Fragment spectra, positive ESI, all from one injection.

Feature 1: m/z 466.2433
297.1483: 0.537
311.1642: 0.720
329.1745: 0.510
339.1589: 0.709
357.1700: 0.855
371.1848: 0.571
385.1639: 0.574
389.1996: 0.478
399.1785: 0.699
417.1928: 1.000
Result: C24H36NO8+; most likely C24H32O8 as [M+NH4]+. No structure assigned. Retention 9.5 min.

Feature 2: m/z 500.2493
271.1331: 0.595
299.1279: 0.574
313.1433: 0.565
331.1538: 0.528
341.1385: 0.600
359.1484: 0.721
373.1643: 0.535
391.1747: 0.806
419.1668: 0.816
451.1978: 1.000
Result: Best ion formula, uncertain: C24H38NO10+. Retention 9.5 min.

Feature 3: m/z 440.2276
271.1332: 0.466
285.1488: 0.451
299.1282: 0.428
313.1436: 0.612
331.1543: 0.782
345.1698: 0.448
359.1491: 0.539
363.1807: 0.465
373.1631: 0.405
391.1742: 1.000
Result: C22H34NO8+; most likely C22H30O8 as [M+NH4]+. No structure assigned. Retention 9.5 min.
Peak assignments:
  m/z 313.1436 C19H21O4+
  m/z 331.1543 C19H23O5+
  m/z 345.1698 C20H25O5+ loss of C2H9NO3
  m/z 359.1491 C20H23O6+ loss of C2H11NO2
  m/z 363.1807 C20H27O6+ loss of C2H7NO2

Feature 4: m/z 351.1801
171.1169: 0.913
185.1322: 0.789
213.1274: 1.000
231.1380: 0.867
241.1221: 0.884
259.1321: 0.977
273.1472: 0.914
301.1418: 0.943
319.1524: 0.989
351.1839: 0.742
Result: C19H27O6+; most likely C19H26O6 as [M+H]+. No structure assigned. Retention 9.5 min.
Peak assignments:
  m/z 171.1169 C13H15+
  m/z 185.1322 C14H17+
  m/z 213.1274 C15H17O+
  m/z 231.1380 C15H19O2+
  m/z 241.1221 C16H17O2+
  m/z 351.1839 C19H27O6+ precursor

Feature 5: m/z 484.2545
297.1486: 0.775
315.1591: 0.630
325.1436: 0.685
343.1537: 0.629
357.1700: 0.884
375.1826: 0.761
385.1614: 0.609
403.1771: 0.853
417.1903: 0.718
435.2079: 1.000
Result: Composition C24H38NO9+; not identified further. Retention 9.5 min.

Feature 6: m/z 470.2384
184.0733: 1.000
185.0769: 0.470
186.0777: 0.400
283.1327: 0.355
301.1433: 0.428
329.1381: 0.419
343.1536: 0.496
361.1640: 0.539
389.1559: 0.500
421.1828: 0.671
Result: No confident formula. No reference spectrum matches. Retention 9.6 min.

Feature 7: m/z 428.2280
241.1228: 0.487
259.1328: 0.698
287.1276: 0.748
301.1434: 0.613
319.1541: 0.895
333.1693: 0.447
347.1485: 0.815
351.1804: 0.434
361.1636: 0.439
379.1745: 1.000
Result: C21H34NO8+; most likely C21H30O8 as [M+NH4]+. No structure assigned. Retention 9.6 min.
Peak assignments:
  m/z 301.1434 C18H21O4+
  m/z 319.1541 C18H23O5+
  m/z 333.1693 C19H25O5+ loss of C2H9NO3
  m/z 351.1804 C19H27O6+ loss of C2H7NO2

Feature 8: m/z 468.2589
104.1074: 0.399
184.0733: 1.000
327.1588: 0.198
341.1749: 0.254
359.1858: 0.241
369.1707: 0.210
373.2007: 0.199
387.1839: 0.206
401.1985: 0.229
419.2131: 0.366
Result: Small ions: 104.1074 C5H14NO+. Commonly read as 104.1074 (choline), though other structures fit. No confident formula. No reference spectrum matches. Retention 9.6 min.

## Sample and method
Source given for the study: environmental samples
MS platform: Q Exactive
Extract: solid-phase extraction, PPL cartridge
Setting: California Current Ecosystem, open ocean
Material: seawater dissolved organic matter
Project: Student Cruise 2020 California Current Ecosystem
